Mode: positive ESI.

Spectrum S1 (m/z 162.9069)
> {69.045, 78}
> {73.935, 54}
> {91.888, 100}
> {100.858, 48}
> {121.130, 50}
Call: Reads as inorganic or metal-containing ion. RT 8.3 min.

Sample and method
Mass spectrometer: Q Exactive
Study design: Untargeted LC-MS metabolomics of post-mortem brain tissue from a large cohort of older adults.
Run type: blank
Project: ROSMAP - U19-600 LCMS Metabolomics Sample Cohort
